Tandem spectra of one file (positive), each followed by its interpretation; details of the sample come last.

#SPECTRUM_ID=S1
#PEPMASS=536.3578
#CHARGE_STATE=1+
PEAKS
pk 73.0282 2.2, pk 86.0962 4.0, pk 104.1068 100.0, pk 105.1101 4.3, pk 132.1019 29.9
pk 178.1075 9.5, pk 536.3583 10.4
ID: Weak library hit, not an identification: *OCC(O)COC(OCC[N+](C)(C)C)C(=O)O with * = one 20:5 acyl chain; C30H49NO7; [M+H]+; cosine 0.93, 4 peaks. Tentative formulas, best first: C30H50NO7+ 0.90. The first would be C30H49NO7 as [M+H]+. Assuming C30H50NO7+: fragment formulas: 178.1075 C7H16NO4+, 132.1019 C6H14NO2+, 104.1068 C5H14NO+, 86.0962 C5H12N+. RT 16.1 min.

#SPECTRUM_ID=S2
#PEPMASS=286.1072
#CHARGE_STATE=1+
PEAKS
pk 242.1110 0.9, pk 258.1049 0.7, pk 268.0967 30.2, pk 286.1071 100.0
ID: [M+H]+ of C16H15NO4; best candidate, uncertain: Coumarin 343, O=C(O)c1cc2cc3c4c(c2oc1=O)CCCN4CCC3. Estimated probability 0.56. RT 15.6 min.
Possible structures for C16H15NO4 [M+H]+ (probability): Coumarin 343, O=C(O)c1cc2cc3c4c(c2oc1=O)CCCN4CCC3, p=0.56; not listed, p=0.44
Peak assignments: 268.0967 = C16H14NO3+ (H2O lost); 286.1071 = C16H16NO4+ (precursor)

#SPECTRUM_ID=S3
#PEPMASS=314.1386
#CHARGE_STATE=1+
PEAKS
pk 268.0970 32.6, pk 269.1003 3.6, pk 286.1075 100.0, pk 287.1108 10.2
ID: Likely Coumarin 314, CCOC(=O)c1cc2cc3c4c(c2oc1=O)CCCN4CCC3 (C18H19NO4, [M+H]+). Likely class: Coumarins and derivatives. Estimated probability 0.86. RT 15.6 min.
Possible structures for C18H19NO4 [M+H]+ (probability): Coumarin 314, CCOC(=O)c1cc2cc3c4c(c2oc1=O)CCCN4CCC3, p=0.86; not listed, p=0.14
Peak assignments: 268.0970 = C16H14NO3+ (C2H6O lost); 286.1075 = C16H16NO4+ (C2H4 lost)

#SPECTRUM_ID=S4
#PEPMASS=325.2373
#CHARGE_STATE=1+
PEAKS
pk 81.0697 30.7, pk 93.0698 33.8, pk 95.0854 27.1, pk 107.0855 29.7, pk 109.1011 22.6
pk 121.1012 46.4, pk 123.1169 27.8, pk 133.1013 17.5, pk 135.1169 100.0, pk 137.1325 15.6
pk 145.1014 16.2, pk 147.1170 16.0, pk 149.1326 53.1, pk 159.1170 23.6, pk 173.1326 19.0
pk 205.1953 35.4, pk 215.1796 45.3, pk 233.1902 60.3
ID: Probably MG 16:3, C19H32O4, as [M+H]+. Estimated probability 0.88. RT 16.5 min.
Peak assignments: 81.0697 = C6H9+; 93.0698 = C7H9+; 95.0854 = C7H11+; 107.0855 = C8H11+; 109.1011 = C8H13+; 121.1012 = C9H13+; 123.1169 = C9H15+; 133.1013 = C10H13+; 135.1169 = C10H15+; 137.1325 = C10H17+; 145.1014 = C11H13+; 147.1170 = C11H15+; 149.1326 = C11H17+; 159.1170 = C12H15+; 173.1326 = C13H17+; 205.1953 = C15H25+; 215.1796 = C16H23+; 233.1902 = C16H25O+ (C3H8O3 lost)

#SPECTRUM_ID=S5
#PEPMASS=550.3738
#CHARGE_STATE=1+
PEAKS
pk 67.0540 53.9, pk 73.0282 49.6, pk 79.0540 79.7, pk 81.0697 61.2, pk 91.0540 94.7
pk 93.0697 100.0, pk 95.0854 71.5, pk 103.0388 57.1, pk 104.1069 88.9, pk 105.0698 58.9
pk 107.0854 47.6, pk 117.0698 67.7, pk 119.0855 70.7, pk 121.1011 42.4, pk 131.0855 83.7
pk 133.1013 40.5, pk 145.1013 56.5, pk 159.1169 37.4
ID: Ion formula probably C31H52NO7+. A better scan would help confirm this. Estimated probability 0.75. RT 16.5 min.
Peak assignments: 67.0540 = C5H7+; 73.0282 = C3H5O2+; 79.0540 = C6H7+; 81.0697 = C6H9+; 91.0540 = C7H7+; 93.0697 = C7H9+; 95.0854 = C7H11+; 103.0388 = C4H7O3+; 104.1069 = C5H14NO+; 105.0698 = C8H9+; 107.0854 = C8H11+; 117.0698 = C9H9+; 119.0855 = C9H11+; 121.1011 = C9H13+; 131.0855 = C10H11+; 133.1013 = C10H13+; 145.1013 = C11H13+; 159.1169 = C12H15+

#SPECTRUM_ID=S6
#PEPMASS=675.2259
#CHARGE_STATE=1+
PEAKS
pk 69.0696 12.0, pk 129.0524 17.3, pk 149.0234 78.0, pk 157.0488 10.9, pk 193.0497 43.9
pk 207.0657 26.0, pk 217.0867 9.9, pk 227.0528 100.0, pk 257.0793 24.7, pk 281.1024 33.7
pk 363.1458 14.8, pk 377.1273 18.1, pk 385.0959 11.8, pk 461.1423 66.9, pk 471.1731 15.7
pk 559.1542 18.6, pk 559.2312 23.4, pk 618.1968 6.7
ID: Likely formula C31H40O15 ([M+Na]+, ion C31H40NaO15+). A better scan would help confirm this. Estimated probability 0.80. RT 16.1 min.
Peak assignments: 69.0696 = C5H9+; 129.0524 = C4H10NaO3+; 149.0234 = C8H5O3+; 157.0488 = C7H9O4+; 193.0497 = C10H9O4+; 207.0657 = C11H11O4+; 217.0867 = C13H13O3+; 227.0528 = C8H12NaO6+; 257.0793 = C13H14NaO4+; 281.1024 = C14H17O6+; 385.0959 = C11H22NaO13+

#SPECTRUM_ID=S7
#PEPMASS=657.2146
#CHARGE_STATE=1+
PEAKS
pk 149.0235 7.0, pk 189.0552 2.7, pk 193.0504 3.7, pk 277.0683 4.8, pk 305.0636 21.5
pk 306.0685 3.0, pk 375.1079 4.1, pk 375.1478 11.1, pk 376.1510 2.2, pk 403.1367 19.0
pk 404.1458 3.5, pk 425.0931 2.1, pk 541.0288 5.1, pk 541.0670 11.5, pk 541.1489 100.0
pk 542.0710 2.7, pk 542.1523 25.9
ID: Ion formula probably C31H38NaO14+. A better scan would help confirm this. RT 16.3 min.

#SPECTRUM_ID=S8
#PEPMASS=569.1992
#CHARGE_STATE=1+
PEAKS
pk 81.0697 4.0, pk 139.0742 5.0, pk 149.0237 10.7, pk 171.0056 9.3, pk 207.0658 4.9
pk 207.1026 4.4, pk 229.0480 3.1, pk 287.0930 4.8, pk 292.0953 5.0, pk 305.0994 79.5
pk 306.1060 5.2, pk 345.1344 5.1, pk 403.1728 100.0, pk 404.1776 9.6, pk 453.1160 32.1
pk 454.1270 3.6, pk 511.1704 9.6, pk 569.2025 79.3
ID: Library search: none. No confident formula. RT 15.9 min.

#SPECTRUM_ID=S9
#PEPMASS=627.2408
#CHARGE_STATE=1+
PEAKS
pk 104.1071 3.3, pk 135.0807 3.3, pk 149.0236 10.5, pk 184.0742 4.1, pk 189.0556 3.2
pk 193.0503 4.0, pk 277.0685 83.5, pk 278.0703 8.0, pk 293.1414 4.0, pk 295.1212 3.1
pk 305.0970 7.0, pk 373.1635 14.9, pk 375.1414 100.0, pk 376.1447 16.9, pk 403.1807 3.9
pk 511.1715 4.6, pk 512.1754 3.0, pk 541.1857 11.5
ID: Likely formula C31H40O12 ([M+Na]+, ion C31H40NaO12+). Estimated probability 0.87. RT 16.5 min.
Peak assignments: 149.0236 = C8H5O3+; 277.0685 = C12H14NaO6+; 305.0970 = C23H13O+; 373.1635 = C21H25O6+; 375.1414 = C18H24NaO7+

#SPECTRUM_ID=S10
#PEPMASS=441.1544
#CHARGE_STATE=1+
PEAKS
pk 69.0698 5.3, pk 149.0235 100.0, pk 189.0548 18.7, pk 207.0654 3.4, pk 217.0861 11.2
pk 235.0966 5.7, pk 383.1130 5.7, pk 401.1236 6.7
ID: Tentatively pharacine, O=C1OCCCCOC(=O)c2ccc(cc2)C(=O)OCCCCOC(=O)c2ccc1cc2 or a related isomer (C24H24O8, [M+H]+). Likely class: Benzene and substituted derivatives. Estimated probability 0.51. RT 16.4 min.
Peak assignments: 69.0698 = C5H9+; 149.0235 = C8H5O3+; 189.0548 = C11H9O3+; 217.0861 = C13H13O3+; 235.0966 = C13H15O4+; 383.1130 = C21H19O7+ (C3H6O lost); 401.1236 = C21H21O8+ (C3H4 lost)

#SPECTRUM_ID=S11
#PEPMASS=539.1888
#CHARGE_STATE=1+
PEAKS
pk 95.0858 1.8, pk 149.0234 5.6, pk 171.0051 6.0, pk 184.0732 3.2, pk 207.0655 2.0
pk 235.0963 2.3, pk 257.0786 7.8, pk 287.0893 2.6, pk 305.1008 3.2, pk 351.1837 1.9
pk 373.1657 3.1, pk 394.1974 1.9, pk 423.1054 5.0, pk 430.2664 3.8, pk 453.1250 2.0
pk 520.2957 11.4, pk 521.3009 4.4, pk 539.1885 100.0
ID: Ion formula probably C27H32NaO10+. Estimated probability 0.83. RT 16.4 min.
Peak assignments: 95.0858 = C7H11+; 149.0234 = C8H5O3+; 184.0732 = C9H12O4+•; 207.0655 = C11H11O4+; 235.0963 = C13H15O4+; 257.0786 = C13H14NaO4+; 287.0893 = C14H16NaO5+; 305.1008 = C16H17O6+; 394.1974 = C21H30O7+•; 423.1054 = C21H20NaO8+; 539.1885 = C27H32NaO10+ (precursor)

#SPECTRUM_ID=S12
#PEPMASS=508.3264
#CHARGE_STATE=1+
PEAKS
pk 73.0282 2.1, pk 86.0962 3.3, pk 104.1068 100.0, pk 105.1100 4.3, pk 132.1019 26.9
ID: [M+H]+ of C28H45NO7; probably CCC=CCC=CCC=CCC=CCC=CCC(=O)OCC(O)COC(OCC[N+](C)(C)C)C(=O)[O-] or a near isomer. Estimated probability 0.71. RT 15.3 min.
Possible structures for C28H45NO7 [M+H]+ (probability): CCC=CCC=CCC=CCC=CCC=CCC(=O)OCC(O)COC(OCC[N+](C)(C)C)C(=O)[O-], p=0.71; not listed, p=0.29
Peak assignments: 104.1068 = C5H14NO+; 132.1019 = C6H14NO2+

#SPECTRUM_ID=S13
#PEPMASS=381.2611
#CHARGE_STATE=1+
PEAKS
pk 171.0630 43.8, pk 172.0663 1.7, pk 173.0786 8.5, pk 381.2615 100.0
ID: Ion formula probably C20H38NaO5+. Estimated probability 0.67. RT 16.4 min.
Peak assignments: 171.0630 = C6H12NaO4+; 173.0786 = C6H14NaO4+; 381.2615 = C20H38NaO5+ (precursor)

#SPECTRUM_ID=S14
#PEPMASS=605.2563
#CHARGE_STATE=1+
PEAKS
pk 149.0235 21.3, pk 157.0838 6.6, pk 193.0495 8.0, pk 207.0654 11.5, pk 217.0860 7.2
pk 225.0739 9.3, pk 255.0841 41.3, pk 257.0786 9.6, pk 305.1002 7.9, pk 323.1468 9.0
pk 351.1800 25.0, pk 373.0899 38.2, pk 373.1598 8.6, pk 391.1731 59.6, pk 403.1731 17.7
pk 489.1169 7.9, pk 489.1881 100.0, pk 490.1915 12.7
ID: Ion formula probably C29H42NaO12+. Estimated probability 0.64. RT 16.4 min.
Peak assignments: 149.0235 = C8H5O3+; 157.0838 = C6H14NaO3+; 193.0495 = C10H9O4+; 207.0654 = C11H11O4+; 217.0860 = C13H13O3+; 225.0739 = C9H14NaO5+; 255.0841 = C10H16NaO6+; 257.0786 = C13H14NaO4+; 305.1002 = C14H18NaO6+; 323.1468 = C15H24NaO6+; 351.1800 = C19H27O6+; 373.0899 = C17H18NaO8+; 391.1731 = C19H28NaO7+; 403.1731 = C20H28NaO7+

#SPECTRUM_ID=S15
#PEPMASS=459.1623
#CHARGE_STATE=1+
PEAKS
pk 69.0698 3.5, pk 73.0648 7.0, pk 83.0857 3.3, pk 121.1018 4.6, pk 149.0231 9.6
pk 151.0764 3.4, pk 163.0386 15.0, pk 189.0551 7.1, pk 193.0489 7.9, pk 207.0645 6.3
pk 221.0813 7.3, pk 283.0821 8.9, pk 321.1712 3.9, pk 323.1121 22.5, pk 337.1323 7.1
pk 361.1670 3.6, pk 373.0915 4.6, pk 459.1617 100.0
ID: Ion formula probably C22H28NaO9+. Estimated probability 0.60. RT 15.8 min.
Peak assignments: 69.0698 = C5H9+; 73.0648 = C4H9O+; 83.0857 = C6H11+; 121.1018 = C9H13+; 149.0231 = C8H5O3+; 163.0386 = C9H7O3+; 189.0551 = C11H9O3+; 193.0489 = C10H9O4+; 207.0645 = C11H11O4+; 221.0813 = C12H13O4+; 323.1121 = C16H19O7+; 459.1617 = C22H28NaO9+ (precursor)

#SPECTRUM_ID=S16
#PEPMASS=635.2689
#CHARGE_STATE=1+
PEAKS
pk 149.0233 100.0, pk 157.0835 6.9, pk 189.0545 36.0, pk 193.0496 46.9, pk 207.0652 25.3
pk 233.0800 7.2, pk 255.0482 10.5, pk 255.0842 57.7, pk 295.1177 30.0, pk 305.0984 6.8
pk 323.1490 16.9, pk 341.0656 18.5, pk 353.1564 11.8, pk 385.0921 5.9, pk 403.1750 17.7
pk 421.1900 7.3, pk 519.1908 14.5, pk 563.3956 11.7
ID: Likely formula C32H42O13 ([M+H]+, ion C32H43O13+). Another ion of the same compound would help confirm this. Estimated probability 0.76. RT 16.0 min.
Peak assignments: 149.0233 = C8H5O3+; 189.0545 = C11H9O3+; 193.0496 = C10H9O4+; 207.0652 = C11H11O4+; 233.0800 = C13H13O4+; 295.1177 = C15H19O6+; 323.1490 = C17H23O6+; 341.0656 = C18H13O7+; 385.0921 = C20H17O8+; 403.1750 = C22H27O7+; 421.1900 = C15H33O13+

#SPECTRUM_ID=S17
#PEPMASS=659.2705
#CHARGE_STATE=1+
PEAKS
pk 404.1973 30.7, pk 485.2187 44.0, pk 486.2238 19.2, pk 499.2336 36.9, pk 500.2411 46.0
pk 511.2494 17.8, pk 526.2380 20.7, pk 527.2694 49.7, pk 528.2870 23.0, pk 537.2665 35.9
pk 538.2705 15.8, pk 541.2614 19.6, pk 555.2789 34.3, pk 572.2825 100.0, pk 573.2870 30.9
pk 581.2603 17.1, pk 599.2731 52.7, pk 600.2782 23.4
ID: Ion formula probably C35H39N4O9+. A better scan would help confirm this. RT 16.6 min.

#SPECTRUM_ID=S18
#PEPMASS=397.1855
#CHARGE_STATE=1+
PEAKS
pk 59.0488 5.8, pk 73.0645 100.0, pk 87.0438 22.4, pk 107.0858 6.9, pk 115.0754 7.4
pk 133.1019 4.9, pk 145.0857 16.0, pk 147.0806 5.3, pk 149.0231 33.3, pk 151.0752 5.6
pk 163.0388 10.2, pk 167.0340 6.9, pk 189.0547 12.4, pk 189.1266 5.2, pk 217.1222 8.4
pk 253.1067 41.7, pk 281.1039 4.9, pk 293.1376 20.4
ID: Likely formula C20H28O8 ([M+H]+, ion C20H29O8+). Estimated probability 0.76. RT 15.8 min.
Peak assignments: 59.0488 = C3H7O+; 73.0645 = C4H9O+; 87.0438 = C4H7O2+; 107.0858 = C8H11+; 115.0754 = C6H11O2+; 133.1019 = C10H13+; 145.0857 = C7H13O3+; 147.0806 = C10H11O+; 149.0231 = C8H5O3+; 151.0752 = C9H11O2+; 163.0388 = C9H7O3+; 167.0340 = C8H7O4+; 189.0547 = C11H9O3+; 189.1266 = C13H17O+; 217.1222 = C14H17O2+; 253.1067 = C13H17O5+; 293.1376 = C16H21O5+

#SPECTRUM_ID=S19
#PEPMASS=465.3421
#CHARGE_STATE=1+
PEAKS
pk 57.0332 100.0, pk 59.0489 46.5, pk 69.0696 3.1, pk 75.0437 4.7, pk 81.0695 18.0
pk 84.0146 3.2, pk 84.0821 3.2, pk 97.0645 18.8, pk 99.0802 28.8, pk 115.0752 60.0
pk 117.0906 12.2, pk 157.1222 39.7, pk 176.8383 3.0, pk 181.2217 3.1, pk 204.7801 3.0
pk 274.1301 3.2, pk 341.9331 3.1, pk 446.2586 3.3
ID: Likely formula C24H48O8 ([M+H]+, ion C24H49O8+). Likely class: Organooxygen compounds. Estimated probability 0.88. RT 16.8 min.
Possible structures (probability): C=CCOCC(C)OCC(C)OCC(C)OCC(C)OCC(C)OCC(C)OCC(C)O as [M+H]+ (in silico), p=0.16; PPG (8), CC(O)COC(C)COC(C)COC(C)COC(C)COC(C)COC(C)COC(C)CO as [M+H-H2O]+, p=0.10; not listed, p=0.74
Peak assignments: 57.0332 = C3H5O+; 59.0489 = C3H7O+; 75.0437 = C3H7O2+; 81.0695 = C6H9+; 97.0645 = C6H9O+; 99.0802 = C6H11O+; 115.0752 = C6H11O2+; 117.0906 = C6H13O2+; 157.1222 = C9H17O2+

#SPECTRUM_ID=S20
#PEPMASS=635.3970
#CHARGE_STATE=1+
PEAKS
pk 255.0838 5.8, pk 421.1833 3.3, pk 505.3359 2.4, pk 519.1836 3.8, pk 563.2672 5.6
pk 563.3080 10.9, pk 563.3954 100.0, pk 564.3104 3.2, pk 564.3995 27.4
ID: Ion formula C30H60NaO12+; adduct and structure open. A better scan would help confirm this. RT 15.6 min.

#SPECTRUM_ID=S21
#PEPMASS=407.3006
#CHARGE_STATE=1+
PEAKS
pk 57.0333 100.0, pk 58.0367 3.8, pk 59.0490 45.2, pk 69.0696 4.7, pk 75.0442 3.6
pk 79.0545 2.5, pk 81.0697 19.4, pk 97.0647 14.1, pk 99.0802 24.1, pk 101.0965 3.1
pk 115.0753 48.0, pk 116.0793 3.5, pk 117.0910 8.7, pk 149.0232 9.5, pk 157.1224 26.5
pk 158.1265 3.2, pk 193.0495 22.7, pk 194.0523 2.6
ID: [M+H]+ of C21H42O7; best candidate, uncertain: C=CCOCC(C)OCC(C)OCC(C)OCC(C)OCC(C)OCC(C)O. Likely class: Organooxygen compounds. Estimated probability 0.55. RT 15.1 min.
Possible structures for C21H42O7 [M+H]+ (probability): C=CCOCC(C)OCC(C)OCC(C)OCC(C)OCC(C)OCC(C)O, p=0.55; not listed, p=0.45
Peak assignments: 57.0333 = C3H5O+; 59.0490 = C3H7O+; 69.0696 = C5H9+; 81.0697 = C6H9+; 97.0647 = C6H9O+; 99.0802 = C6H11O+; 115.0753 = C6H11O2+; 117.0910 = C6H13O2+; 157.1224 = C9H17O2+

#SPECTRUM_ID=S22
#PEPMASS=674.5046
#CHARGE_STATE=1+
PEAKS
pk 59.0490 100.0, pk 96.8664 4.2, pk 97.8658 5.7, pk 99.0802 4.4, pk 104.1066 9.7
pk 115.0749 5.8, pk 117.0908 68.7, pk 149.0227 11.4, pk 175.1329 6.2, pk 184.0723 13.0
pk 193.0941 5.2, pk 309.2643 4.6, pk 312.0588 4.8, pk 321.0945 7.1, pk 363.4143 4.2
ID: Likely PPG (11), CC(O)COC(C)COC(C)COC(C)COC(C)COC(C)COC(C)COC(C)COC(C)COC(C)COC(C)CO (C33H68O12, [M+NH4]+). Likely class: Organooxygen compounds. Estimated probability 0.90. RT 16.6 min.
Possible structures for C33H68O12 [M+NH4]+ (probability): PPG (11), CC(O)COC(C)COC(C)COC(C)COC(C)COC(C)COC(C)COC(C)COC(C)COC(C)COC(C)CO, p=0.90; not listed, p=0.10
Peak assignments: 59.0490 = C3H7O+; 99.0802 = C6H11O+; 115.0749 = C6H11O2+; 117.0908 = C6H13O2+; 149.0227 = C8H5O3+; 175.1329 = C9H19O3+; 184.0723 = C9H12O4+•

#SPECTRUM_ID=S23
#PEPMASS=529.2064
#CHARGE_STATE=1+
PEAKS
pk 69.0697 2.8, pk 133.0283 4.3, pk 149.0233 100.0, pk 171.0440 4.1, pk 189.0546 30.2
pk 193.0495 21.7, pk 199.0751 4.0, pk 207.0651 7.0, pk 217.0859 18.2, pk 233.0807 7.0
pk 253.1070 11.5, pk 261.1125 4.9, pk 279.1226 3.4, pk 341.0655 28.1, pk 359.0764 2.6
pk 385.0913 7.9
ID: Ion formula probably C28H33O10+. Estimated probability 0.75. RT 15.4 min.
Peak assignments: 133.0283 = C8H5O2+; 149.0233 = C8H5O3+; 171.0440 = C11H7O2+; 189.0546 = C11H9O3+; 193.0495 = C10H9O4+; 207.0651 = C11H11O4+; 217.0859 = C13H13O3+; 233.0807 = C13H13O4+; 253.1070 = C13H17O5+; 261.1125 = C15H17O4+; 341.0655 = C18H13O7+; 385.0913 = C20H17O8+

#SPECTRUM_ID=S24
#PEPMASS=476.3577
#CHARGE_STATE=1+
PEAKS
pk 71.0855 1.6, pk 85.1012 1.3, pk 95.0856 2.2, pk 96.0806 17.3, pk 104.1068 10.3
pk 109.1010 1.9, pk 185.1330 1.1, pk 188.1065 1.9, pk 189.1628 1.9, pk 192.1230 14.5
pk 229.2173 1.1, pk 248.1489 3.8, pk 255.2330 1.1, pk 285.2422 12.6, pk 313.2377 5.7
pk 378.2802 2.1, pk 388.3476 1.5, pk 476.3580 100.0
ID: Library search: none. Tentative formulas, best first: C25H50NO7+ 0.70. Assuming C25H50NO7+: peaks explained: 313.2377 C18H33O4+, 285.2422 C17H33O3+, 248.1489 C11H22NO5+, 192.1230 C8H18NO4+, 189.1628 C14H21+, 188.1065 C12H14NO+, 185.1330 C14H17+, 109.1010 C8H13+, 95.0856 C7H11+, 85.1012 C6H13+, 71.0855 C5H11+. RT 16.1 min.

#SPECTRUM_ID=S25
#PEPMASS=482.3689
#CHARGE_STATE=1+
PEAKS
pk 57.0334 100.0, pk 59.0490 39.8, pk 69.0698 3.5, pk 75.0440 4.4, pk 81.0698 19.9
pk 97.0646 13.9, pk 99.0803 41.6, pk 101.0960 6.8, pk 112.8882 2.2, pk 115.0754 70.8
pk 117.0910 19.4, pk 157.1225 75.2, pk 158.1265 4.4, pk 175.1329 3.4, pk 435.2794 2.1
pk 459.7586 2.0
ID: Likely formula C24H48O8 ([M+NH4]+, ion C24H52NO8+). Likely class: Organooxygen compounds. Estimated probability 0.89. RT 16.7 min.
Possible structures for C24H48O8 [M+NH4]+ (probability): C=CCOCC(C)OCC(C)OCC(C)OCC(C)OCC(C)OCC(C)OCC(C)O (in silico), p=0.22; not listed, p=0.78
Peak assignments: 57.0334 = C3H5O+; 59.0490 = C3H7O+; 75.0440 = C3H7O2+; 81.0698 = C6H9+; 97.0646 = C6H9O+; 99.0803 = C6H11O+; 101.0960 = C6H13O+; 115.0754 = C6H11O2+; 117.0910 = C6H13O2+; 157.1225 = C9H17O2+

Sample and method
Source given for the study: environmental samples
Mass spectrometer: Q Exactive
Preparation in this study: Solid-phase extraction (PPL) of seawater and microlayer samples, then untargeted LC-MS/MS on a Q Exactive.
Extract: solid-phase extraction (PPL)
Setting: seaspray mesocosm
Material: total organic matter
Dataset: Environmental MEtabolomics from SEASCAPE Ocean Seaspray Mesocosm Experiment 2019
